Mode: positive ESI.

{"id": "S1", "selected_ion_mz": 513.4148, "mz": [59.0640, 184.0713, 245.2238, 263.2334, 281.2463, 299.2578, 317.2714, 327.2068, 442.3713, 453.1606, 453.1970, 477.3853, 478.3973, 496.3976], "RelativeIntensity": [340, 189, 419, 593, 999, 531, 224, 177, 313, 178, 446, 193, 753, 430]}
No formula scored well. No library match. It comes off at 1.3 min.

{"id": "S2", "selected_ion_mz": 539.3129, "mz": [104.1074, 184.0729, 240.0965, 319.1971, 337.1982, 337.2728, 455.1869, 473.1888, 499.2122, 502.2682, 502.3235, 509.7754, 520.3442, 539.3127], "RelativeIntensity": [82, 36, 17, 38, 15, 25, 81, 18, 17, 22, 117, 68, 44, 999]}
Fragments with one fitting formula: 104.1074 C5H14NO+. No formula scored well. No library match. It comes off at 1.4 min.

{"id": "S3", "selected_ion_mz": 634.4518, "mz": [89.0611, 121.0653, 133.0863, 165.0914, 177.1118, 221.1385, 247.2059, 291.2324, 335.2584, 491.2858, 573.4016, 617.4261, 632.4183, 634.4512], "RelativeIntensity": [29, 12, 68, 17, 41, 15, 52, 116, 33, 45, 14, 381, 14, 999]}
Precursor loses NH3 to 617.4261. Main product ions: 617.4261 C33H61O10+, 291.2324 C19H31O2+. [M+NH4]+ of C33H60O10; best candidate, uncertain: Nonoxynol-9, CCCCCCCCCc1ccc(OCCOCCOCCOCCOCCOCCOCCOCCOCCO)cc1. It comes off at 1.5 min.
Structure candidates for C33H60O10 [M+NH4]+, most likely first: 64% Nonoxynol-9, CCCCCCCCCc1ccc(OCCOCCOCCOCCOCCOCCOCCOCCOCCO)cc1; 7% CCC(C)CCC(CC)c1ccc(OCCOCCOCCOCCOCCOCCOCCOCCOCCO)cc1; 6% CCC(C)CC(C)(CC)c1ccc(OCCOCCOCCOCCOCCOCCOCCOCCOCCO)cc1; 4% CCCCCCC(C)(C)c1ccc(OCCOCCOCCOCCOCCOCCOCCOCCOCCO)cc1; 19% not listed

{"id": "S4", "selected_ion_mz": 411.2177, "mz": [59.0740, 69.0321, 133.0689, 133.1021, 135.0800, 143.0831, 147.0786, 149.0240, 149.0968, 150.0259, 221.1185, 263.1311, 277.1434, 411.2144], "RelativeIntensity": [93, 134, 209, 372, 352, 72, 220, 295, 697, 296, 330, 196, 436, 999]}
Fragments with one fitting formula: 149.0968 C10H13O+, 133.1021 C10H13+. No formula scored well. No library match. It comes off at 1.5 min.

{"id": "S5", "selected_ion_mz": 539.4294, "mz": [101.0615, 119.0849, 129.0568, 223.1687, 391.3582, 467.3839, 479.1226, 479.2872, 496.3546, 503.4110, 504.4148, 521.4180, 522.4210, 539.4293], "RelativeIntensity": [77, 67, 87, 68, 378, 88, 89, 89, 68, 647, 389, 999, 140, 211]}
Precursor loses 2 H2O to 503.4110. Tentative composition C32H59O6+. This scan alone may not settle the call. It comes off at 1.5 min.

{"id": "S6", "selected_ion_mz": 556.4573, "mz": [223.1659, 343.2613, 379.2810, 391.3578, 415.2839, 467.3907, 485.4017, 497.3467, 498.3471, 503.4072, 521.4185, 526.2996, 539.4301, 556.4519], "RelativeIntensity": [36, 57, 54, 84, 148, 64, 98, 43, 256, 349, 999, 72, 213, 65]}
Precursor loses NH3 to 539.4301. Tentative composition C32H62NO6+. It comes off at 1.5 min.
Structure candidates for C32H58O6 [M+NH4]+, most likely first: 34% 13,20-dioxodotriacontanedioic acid, O=C(O)CCCCCCCCCCCC(=O)CCCCCCC(=O)CCCCCCCCCCCC(=O)O; 66% not listed

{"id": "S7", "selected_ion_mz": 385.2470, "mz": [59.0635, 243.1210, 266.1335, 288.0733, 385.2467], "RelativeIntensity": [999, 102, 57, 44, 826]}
Tentative composition C23H33N2O3+. Much of the strong signal is not assigned to this ion. It comes off at 1.6 min.

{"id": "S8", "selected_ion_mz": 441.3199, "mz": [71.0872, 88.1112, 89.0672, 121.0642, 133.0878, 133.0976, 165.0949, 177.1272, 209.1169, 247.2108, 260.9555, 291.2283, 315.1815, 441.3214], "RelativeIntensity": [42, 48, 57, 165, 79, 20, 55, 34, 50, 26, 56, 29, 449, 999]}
Ion C25H45O6+, likely [M+H]+ of C25H44O6; structure open. Class: Benzene and substituted derivatives. This scan alone may not settle the call. It comes off at 1.6 min.
Structure candidates for C25H44O6 [M+H]+, most likely first: 21% CCCCCCC(C)(C)c1ccc(OCCOCCOCCOCCOCCO)cc1; 20% CCCCCCCCCc1ccc(OCCOCCOCCOCCOCCO)cc1; 59% not listed

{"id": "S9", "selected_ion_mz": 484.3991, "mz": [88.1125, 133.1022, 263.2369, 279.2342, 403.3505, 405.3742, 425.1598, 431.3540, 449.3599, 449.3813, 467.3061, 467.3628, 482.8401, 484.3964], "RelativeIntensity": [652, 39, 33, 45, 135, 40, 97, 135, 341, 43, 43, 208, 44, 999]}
Tentative composition C28H54NO5+. This scan alone may not settle the call. It comes off at 1.6 min.

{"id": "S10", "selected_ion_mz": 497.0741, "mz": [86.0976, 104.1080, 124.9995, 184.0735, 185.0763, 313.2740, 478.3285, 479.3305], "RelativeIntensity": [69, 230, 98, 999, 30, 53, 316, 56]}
Fragments with one fitting formula: 104.1080 C5H14NO+, 86.0976 C5H12N+. No formula scored well. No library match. It comes off at 1.7 min.

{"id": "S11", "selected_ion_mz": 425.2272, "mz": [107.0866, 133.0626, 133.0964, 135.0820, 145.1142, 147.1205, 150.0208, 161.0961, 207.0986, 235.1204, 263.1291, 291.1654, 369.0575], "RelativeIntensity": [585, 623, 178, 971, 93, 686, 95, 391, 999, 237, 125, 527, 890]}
Fragments with one fitting formula: 133.0964 C5H13N2O2+, 107.0866 C8H11+. No formula scored well. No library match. It comes off at 1.7 min.

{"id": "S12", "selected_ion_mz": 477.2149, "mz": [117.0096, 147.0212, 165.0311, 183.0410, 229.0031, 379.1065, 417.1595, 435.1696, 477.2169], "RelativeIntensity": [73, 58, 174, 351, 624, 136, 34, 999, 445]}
Precursor loses C3H6 to 435.1696. Assigned ions: 435.1696 C19H33O7P2+, 379.1065 C15H25O7P2+, 229.0031 C5H11O6P2+, 165.0311 C5H10O4P+. Tentative composition C22H39O7P2+. Class: Benzene and substituted derivatives. It comes off at 1.8 min.

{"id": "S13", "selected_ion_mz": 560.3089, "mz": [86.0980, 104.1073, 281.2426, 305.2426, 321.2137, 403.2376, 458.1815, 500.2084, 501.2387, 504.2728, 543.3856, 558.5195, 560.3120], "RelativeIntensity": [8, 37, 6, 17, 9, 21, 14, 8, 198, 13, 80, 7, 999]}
Precursor loses C3H9N to 501.2387. A weak lead: LPC 18:1, C26H52NO7P, [M+K]+. Another ion of the same compound would help confirm this. It comes off at 1.8 min.

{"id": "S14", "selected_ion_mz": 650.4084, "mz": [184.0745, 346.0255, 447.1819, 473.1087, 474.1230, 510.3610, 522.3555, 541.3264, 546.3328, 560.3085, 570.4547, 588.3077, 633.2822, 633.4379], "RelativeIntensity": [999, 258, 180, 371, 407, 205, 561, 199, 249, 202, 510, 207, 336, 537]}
Precursor loses SO3 to 570.4547. No formula scored well. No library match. It comes off at 1.8 min.

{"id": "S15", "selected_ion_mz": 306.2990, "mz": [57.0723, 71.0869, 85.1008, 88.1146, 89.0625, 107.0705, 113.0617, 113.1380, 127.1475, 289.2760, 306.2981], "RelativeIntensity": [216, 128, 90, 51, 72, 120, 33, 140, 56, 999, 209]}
Fragments with one fitting formula: 107.0705 C4H11O3+, 85.1008 C6H13+. No formula scored well. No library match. It comes off at 1.9 min.

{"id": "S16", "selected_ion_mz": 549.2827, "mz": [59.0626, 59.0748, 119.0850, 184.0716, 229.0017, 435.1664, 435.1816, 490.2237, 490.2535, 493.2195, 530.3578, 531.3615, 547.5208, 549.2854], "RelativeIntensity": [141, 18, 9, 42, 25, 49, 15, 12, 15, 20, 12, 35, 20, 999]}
Precursor loses C4H8 to 493.2195. Fragments with one fitting formula: 119.0850 C9H11+. No formula scored well. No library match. It comes off at 1.9 min.

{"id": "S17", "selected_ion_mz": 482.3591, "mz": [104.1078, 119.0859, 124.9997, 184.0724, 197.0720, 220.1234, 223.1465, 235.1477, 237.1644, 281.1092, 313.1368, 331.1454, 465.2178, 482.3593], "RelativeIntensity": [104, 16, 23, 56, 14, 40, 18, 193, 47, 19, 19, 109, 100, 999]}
The ion is C24H53NO6P+. It comes off at 1.9 min.

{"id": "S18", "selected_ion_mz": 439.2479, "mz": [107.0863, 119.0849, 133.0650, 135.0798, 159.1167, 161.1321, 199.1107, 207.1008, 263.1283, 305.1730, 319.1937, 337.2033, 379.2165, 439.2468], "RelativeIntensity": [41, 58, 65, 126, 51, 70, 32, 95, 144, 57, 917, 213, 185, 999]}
Fragments with one fitting formula: 161.1321 C12H17+, 159.1167 C12H15+. No formula scored well. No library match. It comes off at 1.9 min.

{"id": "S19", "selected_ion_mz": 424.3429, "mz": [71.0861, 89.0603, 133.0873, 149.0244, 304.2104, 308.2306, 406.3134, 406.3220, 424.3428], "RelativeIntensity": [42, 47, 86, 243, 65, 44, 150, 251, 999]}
Fragments with one fitting formula: 89.0603 C4H9O2+, 71.0861 C5H11+. No formula scored well. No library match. It comes off at 2.0 min.

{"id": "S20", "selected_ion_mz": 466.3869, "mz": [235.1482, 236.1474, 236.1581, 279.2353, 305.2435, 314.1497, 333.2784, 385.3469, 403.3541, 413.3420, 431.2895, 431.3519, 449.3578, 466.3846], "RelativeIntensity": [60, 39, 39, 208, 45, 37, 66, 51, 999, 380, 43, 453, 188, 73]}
Precursor loses H2O + NH3 to 431.3519. Tentative composition C28H52NO4+. This scan alone may not settle the call. It comes off at 2.0 min.

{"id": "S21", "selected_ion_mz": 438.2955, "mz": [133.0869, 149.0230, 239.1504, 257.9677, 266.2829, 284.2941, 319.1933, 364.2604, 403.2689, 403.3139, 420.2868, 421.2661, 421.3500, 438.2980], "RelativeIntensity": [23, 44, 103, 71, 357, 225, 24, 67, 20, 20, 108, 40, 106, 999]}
Precursor loses H2O to 420.2868. Likely the lipid LPE O-16:1 (C21H44NO6P, [M+H]+). It comes off at 2.1 min.

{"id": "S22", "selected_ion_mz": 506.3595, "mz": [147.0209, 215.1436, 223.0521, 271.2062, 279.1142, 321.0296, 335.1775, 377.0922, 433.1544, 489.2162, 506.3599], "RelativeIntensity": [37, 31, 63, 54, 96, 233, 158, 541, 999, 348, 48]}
Main product ions: 271.2062 C19H27O+, 223.0521 C11H12O3P+. Tentative composition C26H53NO6P+. Much of the strong signal is not assigned to this ion. It comes off at 2.1 min.

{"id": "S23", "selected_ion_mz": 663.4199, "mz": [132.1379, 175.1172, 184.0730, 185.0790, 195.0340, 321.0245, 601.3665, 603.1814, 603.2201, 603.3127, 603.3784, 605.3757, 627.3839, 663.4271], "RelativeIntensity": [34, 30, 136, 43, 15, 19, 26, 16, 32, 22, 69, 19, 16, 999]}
Fragments with one fitting formula: 132.1379 C7H18NO+. No formula scored well. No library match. It comes off at 2.1 min.

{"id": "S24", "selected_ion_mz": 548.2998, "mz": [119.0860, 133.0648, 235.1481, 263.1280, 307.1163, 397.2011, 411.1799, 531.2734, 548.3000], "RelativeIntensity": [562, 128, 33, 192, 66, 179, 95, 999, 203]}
Precursor loses NH3 to 531.2734. Ion C33H42NO6+, likely [M+NH4]+ of C33H38O6; structure open. It comes off at 2.1 min.

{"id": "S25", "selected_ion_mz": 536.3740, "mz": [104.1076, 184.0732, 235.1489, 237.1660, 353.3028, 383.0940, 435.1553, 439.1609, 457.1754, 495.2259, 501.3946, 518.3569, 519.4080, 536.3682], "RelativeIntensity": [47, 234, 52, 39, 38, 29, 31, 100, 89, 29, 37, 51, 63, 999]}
Fragments with one fitting formula: 104.1076 C5H14NO+. No formula scored well. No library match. It comes off at 2.2 min.

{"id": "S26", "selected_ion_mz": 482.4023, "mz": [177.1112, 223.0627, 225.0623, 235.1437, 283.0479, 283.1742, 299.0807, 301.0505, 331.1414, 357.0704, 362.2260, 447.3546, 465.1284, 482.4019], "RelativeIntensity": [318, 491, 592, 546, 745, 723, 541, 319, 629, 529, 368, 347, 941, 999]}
The ion is C25H56NO7+. This scan alone may not settle the call. It comes off at 2.2 min.

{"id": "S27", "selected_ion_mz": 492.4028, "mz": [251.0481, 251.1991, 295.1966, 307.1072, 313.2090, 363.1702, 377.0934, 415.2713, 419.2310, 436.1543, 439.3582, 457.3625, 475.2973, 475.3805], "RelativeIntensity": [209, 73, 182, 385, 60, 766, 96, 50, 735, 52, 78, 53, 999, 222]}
Precursor loses NH3 to 475.3805. Tentative composition C30H54NO4+. The call may need more than this one scan. Much of the strong signal is not assigned to this ion. It comes off at 2.2 min.

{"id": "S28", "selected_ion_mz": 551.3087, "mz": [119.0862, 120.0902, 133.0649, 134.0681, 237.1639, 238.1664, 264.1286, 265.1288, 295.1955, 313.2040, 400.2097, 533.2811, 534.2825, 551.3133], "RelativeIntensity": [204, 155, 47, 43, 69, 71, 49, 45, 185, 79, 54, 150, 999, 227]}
Precursor loses NH3 to 534.2825. Fragments with one fitting formula: 119.0862 C9H11+. No formula scored well. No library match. It comes off at 2.2 min.

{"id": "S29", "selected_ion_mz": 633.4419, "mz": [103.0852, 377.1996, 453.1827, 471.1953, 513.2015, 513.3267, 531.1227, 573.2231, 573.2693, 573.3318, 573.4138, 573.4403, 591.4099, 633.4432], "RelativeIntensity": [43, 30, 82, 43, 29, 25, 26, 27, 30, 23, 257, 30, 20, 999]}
No formula scored well. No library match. It comes off at 2.3 min.

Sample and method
Source: Homo sapiens
Sample: time: visit 3; material: plasma; clinical group: metabolic syndrome
Study: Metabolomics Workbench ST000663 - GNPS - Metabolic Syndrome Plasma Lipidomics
